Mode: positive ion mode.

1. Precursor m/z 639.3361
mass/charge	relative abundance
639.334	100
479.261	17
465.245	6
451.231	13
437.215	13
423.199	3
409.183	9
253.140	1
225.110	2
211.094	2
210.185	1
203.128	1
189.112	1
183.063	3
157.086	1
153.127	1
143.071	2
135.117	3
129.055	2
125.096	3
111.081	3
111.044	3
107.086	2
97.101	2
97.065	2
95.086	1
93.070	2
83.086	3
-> Fragments with one fitting formula: 157.086 C8H13O3+, 153.127 C10H17O+, 143.071 C7H11O3+, 135.117 C10H15+, 129.055 C6H9O3+, 125.096 C8H13O+, 111.081 C7H11O+, 111.044 C6H7O2+, 107.086 C8H11+, 97.101 C7H13+, 97.065 C6H9O+, 95.086 C7H11+, 93.070 C7H9+, 83.086 C6H11+. tR 643 s.

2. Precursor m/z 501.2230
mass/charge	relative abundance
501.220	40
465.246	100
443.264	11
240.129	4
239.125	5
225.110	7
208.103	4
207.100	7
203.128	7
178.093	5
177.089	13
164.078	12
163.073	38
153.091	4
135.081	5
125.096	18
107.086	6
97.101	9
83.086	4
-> Fragments with one fitting formula: 125.096 C8H13O+, 107.086 C8H11+, 97.101 C7H13+. tR 641 s.

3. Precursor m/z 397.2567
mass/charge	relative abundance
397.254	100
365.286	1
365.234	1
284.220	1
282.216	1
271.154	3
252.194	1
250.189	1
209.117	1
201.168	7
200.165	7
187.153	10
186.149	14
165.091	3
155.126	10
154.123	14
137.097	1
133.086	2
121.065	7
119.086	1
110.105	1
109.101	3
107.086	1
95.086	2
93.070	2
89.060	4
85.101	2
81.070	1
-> Fragments with one fitting formula: 154.123 C9H16NO+, 137.097 C9H13O+, 133.086 C6H13O3+, 121.065 C8H9O+, 119.086 C9H11+, 109.101 C8H13+, 107.086 C8H11+, 95.086 C7H11+, 93.070 C7H9+, 89.060 C4H9O2+, 85.101 C6H13+, 81.070 C6H9+. Often a marker: 89.060 (polyethylene glycol unit); isomers are possible. tR 643 s.

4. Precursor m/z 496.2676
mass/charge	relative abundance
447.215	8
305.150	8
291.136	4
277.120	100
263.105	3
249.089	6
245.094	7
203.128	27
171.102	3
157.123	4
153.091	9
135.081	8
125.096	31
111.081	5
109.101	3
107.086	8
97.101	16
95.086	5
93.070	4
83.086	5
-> Fragments with one fitting formula: 135.081 C9H11O+, 125.096 C8H13O+, 107.086 C8H11+, 97.101 C7H13+, 95.086 C7H11+. tR 640 s.

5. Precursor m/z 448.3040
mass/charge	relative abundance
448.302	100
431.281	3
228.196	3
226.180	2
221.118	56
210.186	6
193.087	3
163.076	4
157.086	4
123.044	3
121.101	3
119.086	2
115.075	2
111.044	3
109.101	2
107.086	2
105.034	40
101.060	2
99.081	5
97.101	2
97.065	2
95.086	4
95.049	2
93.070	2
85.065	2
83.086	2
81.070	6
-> Fragments with one fitting formula: 157.086 C8H13O3+, 123.044 C7H7O2+, 121.101 C9H13+, 111.044 C6H7O2+, 99.081 C6H11O+, 95.086 C7H11+, 81.070 C6H9+. tR 641 s.

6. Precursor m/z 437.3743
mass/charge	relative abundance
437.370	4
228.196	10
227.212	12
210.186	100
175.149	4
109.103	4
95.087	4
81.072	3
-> Unassigned. tR 646 s.

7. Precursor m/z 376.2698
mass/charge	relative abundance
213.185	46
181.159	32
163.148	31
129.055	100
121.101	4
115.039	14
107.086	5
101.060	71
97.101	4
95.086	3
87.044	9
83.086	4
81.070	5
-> Fragments with one fitting formula: 163.148 C12H19+, 129.055 C6H9O3+, 115.039 C5H7O3+, 107.086 C8H11+, 101.060 C5H9O2+, 87.044 C4H7O2+, 81.070 C6H9+. tR 641 s.

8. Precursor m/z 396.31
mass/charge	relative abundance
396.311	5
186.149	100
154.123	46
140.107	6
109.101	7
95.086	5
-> Fragments with one fitting formula: 154.123 C9H16NO+, 140.107 C8H14NO+, 109.101 C8H13+, 95.086 C7H11+. tR 645 s.

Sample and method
Source given for the study: environmental samples
Mass spectrometer: Q Exactive
Method: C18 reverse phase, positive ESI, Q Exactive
Latitude and longitude as deposited: 34.85 N, 121.40 W
Study: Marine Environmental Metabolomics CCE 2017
